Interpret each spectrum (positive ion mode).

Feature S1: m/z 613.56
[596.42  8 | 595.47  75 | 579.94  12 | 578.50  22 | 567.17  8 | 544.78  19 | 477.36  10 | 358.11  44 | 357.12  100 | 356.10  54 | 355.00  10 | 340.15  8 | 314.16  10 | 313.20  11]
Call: Tentative composition C37H74NO5+. What was isolated is the M+1 isotope of that ion. Observed at 8.2 min.

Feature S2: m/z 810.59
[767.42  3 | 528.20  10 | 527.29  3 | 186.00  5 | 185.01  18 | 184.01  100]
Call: Ion C46H85NO8P+, likely [M+H]+ of C46H84NO8P; structure open. A better scan would help confirm this. Confidence 0.74. Observed at 13.5 min.

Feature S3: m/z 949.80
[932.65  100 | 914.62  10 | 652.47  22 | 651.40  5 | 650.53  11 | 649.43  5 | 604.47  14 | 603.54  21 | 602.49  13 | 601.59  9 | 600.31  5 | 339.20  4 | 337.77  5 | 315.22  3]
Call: Tentative composition C61H106NO6+. What was isolated is the M+1 isotope of that ion. Observed at 23.2 min.

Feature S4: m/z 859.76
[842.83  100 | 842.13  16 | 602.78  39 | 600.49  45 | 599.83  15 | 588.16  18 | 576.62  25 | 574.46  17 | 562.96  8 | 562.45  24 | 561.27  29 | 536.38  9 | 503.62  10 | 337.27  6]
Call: Tentative composition C54H100NO6+. What was isolated is the M+1 isotope of that ion. Observed at 23.5 min.

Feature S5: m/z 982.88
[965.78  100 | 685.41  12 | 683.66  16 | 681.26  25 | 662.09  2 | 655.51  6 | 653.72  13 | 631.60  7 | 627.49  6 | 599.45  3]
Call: Tentative composition C63H116NO6+. Observed at 27.5 min.

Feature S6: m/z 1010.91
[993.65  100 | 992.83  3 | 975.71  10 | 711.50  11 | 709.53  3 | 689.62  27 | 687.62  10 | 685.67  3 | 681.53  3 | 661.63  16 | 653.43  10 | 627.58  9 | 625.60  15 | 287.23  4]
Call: Tentative composition C65H120NO6+. Observed at 29.0 min.

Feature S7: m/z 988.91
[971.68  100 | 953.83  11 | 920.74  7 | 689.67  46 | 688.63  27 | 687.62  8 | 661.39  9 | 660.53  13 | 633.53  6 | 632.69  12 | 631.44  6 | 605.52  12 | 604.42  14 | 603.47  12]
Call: Tentative composition C63H120NO6+. What was isolated is the M+2 isotope of that ion. Observed at 29.4 min.

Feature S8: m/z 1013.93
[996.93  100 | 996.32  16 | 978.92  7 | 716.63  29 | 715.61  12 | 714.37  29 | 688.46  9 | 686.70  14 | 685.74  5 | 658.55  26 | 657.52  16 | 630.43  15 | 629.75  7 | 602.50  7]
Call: Tentative composition C64H121N2O6+. This ion alone may not settle the call. Confidence 0.83. Observed at 29.5 min.

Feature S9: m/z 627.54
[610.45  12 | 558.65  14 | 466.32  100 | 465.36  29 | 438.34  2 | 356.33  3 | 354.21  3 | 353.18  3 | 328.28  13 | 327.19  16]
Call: Tentative composition C37H72NO6+. What was isolated is the M+1 isotope of that ion. Observed at 31.6 min.

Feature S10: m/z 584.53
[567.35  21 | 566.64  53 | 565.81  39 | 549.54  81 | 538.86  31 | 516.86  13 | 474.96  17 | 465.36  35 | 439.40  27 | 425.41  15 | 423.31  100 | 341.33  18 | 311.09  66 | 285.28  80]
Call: Tentative composition C35H70NO5+. A better scan would help confirm this. Observed at 31.7 min.

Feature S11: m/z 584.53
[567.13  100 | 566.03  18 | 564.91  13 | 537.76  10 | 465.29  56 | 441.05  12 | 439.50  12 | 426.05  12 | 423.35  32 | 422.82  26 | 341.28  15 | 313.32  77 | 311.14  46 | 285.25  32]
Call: Tentative composition C35H70NO5+. Observed at 32.3 min.

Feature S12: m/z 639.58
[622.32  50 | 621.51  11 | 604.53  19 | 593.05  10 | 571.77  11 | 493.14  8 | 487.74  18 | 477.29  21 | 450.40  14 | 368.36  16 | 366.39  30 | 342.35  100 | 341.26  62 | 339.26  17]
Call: Tentative composition C39H76NO5+. What was isolated is the M+1 isotope of that ion. Confidence 0.56. Observed at 32.6 min.

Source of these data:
Organism or sample type: Mus musculus
Mass spectrometer: LTQ-FT Thermo Scientific
Genotype: wild type
Treatment: fed normal chow diet
Material: hepatocyte lipid droplets
Method: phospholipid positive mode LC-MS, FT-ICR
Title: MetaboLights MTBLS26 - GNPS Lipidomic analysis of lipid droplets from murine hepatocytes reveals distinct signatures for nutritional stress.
